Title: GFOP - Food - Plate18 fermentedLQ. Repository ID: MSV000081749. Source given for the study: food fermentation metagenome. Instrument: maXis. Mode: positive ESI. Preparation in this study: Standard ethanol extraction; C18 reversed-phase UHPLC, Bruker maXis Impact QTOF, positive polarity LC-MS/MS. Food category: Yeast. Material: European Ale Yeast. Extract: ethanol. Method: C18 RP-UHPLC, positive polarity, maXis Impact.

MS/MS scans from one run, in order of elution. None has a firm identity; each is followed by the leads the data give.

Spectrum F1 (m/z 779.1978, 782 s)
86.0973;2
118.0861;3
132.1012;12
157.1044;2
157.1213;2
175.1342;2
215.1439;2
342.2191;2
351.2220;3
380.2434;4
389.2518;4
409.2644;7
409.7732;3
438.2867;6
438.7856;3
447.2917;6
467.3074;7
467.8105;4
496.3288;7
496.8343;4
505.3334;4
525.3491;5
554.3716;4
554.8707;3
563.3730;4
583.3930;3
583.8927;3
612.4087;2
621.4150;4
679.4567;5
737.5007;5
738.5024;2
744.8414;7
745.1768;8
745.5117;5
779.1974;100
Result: Small ions: 118.0861 C5H12NO2+, 86.0973 C5H12N+. Possible markers: 86.0973 (leucine or isoleucine immonium). Formula: undetermined. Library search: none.

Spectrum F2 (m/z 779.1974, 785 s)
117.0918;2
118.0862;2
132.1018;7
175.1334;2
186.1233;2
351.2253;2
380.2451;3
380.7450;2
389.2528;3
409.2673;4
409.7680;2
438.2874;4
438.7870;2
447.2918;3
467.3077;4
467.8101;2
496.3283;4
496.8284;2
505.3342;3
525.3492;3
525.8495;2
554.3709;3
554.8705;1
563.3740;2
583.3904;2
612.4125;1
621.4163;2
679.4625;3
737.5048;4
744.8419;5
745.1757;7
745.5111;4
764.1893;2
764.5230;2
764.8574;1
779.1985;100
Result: Small ions: 118.0862 C5H12NO2+, 117.0918 C6H13O2+. Formula: undetermined. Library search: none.

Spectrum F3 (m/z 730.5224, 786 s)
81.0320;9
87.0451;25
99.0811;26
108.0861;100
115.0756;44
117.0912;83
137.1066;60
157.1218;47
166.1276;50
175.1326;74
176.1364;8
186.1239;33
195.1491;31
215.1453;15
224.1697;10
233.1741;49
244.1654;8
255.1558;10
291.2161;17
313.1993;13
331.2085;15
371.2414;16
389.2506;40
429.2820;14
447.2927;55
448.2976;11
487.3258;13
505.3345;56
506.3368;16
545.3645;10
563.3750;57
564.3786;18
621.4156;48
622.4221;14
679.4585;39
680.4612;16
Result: Small ions: 99.0811 C6H11O+, 87.0451 C4H7O2+. Formula: undetermined. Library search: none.

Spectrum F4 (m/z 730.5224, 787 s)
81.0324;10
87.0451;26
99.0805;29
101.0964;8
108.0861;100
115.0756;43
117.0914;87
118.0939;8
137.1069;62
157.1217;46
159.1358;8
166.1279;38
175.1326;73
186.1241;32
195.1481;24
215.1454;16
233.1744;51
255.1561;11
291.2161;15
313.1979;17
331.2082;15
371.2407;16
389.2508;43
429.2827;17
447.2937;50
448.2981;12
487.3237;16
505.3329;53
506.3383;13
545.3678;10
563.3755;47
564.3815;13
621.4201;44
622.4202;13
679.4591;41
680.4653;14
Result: Small ions: 137.1069 C8H13N2+, 117.0914 C6H13O2+, 87.0451 C4H7O2+. Formula: undetermined. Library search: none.

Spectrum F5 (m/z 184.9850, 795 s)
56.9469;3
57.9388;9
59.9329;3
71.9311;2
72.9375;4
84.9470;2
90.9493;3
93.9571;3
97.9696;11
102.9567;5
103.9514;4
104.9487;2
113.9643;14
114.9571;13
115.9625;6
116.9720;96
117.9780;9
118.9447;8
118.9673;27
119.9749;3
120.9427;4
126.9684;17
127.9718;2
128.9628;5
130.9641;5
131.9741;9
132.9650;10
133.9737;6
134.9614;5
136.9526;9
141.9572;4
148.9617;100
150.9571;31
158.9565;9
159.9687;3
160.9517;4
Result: Likely inorganic or metal-containing ion.

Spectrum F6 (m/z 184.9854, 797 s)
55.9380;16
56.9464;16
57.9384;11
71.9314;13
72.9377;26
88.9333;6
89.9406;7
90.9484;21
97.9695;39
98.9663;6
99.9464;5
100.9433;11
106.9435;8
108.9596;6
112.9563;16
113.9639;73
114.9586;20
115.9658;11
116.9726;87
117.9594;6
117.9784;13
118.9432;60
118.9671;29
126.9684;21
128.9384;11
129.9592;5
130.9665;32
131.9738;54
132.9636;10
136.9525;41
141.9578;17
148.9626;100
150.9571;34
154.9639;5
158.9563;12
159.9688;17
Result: Likely inorganic or metal-containing ion.

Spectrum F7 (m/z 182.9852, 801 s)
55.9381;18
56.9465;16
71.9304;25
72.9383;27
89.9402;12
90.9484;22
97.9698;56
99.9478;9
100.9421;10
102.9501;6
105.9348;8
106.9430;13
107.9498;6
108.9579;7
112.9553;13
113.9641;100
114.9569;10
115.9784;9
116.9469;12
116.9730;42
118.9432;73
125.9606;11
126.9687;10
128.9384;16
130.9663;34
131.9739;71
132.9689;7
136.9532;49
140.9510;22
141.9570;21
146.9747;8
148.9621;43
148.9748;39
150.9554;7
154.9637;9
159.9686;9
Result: Likely inorganic or metal-containing ion.

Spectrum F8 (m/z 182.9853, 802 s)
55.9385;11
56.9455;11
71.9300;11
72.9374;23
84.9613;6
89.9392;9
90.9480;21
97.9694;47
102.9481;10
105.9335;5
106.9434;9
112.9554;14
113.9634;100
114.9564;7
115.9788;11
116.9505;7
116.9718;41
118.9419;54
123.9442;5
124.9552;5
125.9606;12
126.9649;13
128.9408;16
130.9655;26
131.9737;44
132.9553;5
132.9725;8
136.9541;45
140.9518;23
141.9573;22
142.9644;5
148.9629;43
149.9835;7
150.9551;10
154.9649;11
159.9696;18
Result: Likely inorganic or metal-containing ion.
